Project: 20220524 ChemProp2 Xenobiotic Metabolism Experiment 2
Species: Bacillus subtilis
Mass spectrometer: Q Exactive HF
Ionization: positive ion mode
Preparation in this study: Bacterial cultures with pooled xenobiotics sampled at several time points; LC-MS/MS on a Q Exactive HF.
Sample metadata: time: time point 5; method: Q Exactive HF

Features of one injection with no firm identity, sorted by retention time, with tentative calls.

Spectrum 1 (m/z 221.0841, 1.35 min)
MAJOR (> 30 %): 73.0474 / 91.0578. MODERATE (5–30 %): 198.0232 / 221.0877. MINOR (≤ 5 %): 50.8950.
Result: Likely metal adduct ion. This scan alone may not settle the call. Estimated probability 0.95.

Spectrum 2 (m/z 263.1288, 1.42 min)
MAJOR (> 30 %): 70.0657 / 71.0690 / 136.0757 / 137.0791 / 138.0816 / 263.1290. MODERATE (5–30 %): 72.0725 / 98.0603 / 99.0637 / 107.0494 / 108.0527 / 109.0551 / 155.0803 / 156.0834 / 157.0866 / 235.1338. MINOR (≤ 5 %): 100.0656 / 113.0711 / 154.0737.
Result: By mass alone: 107.0494 C7H7O+, 98.0603 C5H8NO+.

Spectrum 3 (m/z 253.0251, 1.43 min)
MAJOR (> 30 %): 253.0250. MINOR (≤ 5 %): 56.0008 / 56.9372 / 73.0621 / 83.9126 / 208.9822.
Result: Ion formula C8H10N2NaO4S+; adduct and structure open. Another ion of the same compound would help confirm this.

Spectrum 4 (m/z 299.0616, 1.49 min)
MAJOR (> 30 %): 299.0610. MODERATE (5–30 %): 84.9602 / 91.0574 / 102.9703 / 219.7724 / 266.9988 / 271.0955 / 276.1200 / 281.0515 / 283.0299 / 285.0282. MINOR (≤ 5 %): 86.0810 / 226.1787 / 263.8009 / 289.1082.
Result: Likely metal adduct ion. This scan alone may not settle the call. Estimated probability 0.73.

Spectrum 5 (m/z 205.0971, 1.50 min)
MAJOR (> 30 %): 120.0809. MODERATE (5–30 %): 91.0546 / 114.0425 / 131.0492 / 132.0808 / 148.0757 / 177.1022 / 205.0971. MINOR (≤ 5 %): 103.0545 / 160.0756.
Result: Tentatively O=C1CNC(=O)C(Cc2ccccc2)N1 or a related isomer (C11H12N2O2, [M+H]+). Estimated probability 0.58.
Possible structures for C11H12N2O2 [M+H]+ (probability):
O=C1CNC(=O)C(Cc2ccccc2)N1 (0.58)
not listed (0.42)
Peak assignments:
91.0546 = C7H7+
120.0809 = C8H10N+ loss of C3H3NO2
131.0492 = C9H7O+ loss of C2H6N2O
132.0808 = C9H10N+ loss of C2H3NO2
148.0757 = C9H10NO+ loss of C2H3NO
160.0756 = C10H10NO+ loss of CH3NO
177.1022 = C10H13N2O+ loss of CO
205.0971 = C11H13N2O2+ precursor

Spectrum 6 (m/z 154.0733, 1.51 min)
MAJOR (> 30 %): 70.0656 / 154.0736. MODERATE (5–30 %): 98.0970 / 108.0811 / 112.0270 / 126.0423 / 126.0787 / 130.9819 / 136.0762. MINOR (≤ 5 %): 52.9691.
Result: Precursor loses C3H6 to 112.0270. By mass alone: 108.0811 C7H10N+.

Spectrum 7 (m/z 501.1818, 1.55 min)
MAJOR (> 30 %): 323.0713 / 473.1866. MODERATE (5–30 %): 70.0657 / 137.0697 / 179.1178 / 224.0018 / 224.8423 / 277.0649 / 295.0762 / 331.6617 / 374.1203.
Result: Precursor loses CO to 473.1866. By mass alone: 70.0657 C4H8N+. Possible markers: 70.0657 (proline immonium).

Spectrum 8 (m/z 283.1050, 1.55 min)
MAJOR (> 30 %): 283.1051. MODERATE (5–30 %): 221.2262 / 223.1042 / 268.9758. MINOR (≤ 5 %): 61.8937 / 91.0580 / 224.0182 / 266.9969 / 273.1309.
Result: Ion formula C14H16N2NaO3+; adduct and structure open. Another ion of the same compound would help confirm this.

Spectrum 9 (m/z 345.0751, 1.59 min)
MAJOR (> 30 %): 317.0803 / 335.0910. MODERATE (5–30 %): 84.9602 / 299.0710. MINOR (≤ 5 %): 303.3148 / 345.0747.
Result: Tentative composition C21H13O5+. Estimated probability 0.72.
Peak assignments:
299.0710 = C20H11O3+ loss of CH2O2
317.0803 = C20H13O4+ loss of CO
345.0747 = C21H13O5+ precursor

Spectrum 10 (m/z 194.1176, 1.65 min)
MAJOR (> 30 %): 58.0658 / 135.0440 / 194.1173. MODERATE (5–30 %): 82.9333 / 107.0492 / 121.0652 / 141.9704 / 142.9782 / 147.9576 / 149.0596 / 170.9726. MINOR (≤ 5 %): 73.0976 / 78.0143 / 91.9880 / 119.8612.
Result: Ion formula C11H16NO2+; adduct and structure open. This scan alone may not settle the call. Estimated probability 0.98.
Peak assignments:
58.0658 = C3H8N+
107.0492 = C7H7O+ loss of C4H9NO
121.0652 = C8H9O+ loss of C3H7NO
135.0440 = C8H7O2+ loss of C3H9N
149.0596 = C9H9O2+ loss of C2H7N
194.1173 = C11H16NO2+ precursor

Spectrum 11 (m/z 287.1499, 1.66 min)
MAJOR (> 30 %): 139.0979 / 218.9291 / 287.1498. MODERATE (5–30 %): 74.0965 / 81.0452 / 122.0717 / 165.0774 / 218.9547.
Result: C15H19N4O2+; most likely C15H18N4O2 as [M+H]+. No structure assigned. Estimated probability 0.90.
Possible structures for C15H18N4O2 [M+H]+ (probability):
Cc1ncc(CNC(=O)C(O)Cc2ccccc2)c(N)n1 (in silico) (0.23)
not listed (0.77)
Peak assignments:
74.0965 = C4H12N+
81.0452 = C4H5N2+
122.0717 = C6H8N3+
139.0979 = C6H11N4+
165.0774 = C7H9N4O+
287.1498 = C15H19N4O2+ precursor

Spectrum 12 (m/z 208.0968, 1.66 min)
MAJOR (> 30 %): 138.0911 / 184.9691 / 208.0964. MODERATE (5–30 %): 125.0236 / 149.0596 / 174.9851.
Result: C11H14NO3+; most likely C11H13NO3 as [M+H]+. No structure assigned. This scan alone may not settle the call. Estimated probability 0.73.
Peak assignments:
125.0236 = C6H5O3+ loss of C5H9N
138.0911 = C8H12NO+ loss of C3H2O2
149.0596 = C9H9O2+ loss of C2H5NO
208.0964 = C11H14NO3+ precursor

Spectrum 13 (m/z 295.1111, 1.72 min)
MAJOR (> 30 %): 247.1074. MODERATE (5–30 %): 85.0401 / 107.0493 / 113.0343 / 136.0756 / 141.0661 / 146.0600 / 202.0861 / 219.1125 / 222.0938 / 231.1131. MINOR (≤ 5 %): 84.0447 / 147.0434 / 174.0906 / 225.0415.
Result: [M+H]+ of C14H18N2O3S; probably CSCCC1NC(=O)C(Cc2ccc(O)cc2)NC1=O or a near isomer. Class: Carboxylic acids and derivatives. Estimated probability 0.76.
Possible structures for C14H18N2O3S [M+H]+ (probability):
CSCCC1NC(=O)C(Cc2ccc(O)cc2)NC1=O (0.76)
not listed (0.24)
Peak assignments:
84.0447 = C4H6NO+
85.0401 = C3H5N2O+
107.0493 = C7H7O+
113.0343 = C4H5N2O2+
136.0756 = C8H10NO+
141.0661 = C6H9N2O2+
146.0600 = C9H8NO+
202.0861 = C12H12NO2+ loss of C2H7NOS
219.1125 = C12H15N2O2+ loss of C2H4OS
231.1131 = C13H15N2O2+ loss of CH4OS
247.1074 = C13H15N2O3+ loss of CH4S

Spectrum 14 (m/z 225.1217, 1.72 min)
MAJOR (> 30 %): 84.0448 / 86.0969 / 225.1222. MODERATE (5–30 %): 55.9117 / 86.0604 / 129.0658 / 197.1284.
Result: By mass alone: 129.0658 C5H9N2O2+, 86.0969 C5H12N+, 86.0604 C4H8NO+, 84.0448 C4H6NO+. Possible markers: 86.0969 (leucine or isoleucine immonium), 84.0448 (glutamate or glutamine fragment).

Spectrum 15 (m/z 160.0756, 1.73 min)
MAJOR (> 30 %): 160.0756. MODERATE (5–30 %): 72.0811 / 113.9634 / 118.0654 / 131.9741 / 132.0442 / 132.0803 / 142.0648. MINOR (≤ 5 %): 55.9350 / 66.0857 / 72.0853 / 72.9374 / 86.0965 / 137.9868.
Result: Ion formula C10H10NO+; adduct and structure open.

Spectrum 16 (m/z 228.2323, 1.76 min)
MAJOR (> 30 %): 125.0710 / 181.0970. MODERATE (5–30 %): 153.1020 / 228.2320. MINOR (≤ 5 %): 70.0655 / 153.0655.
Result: Unknown.
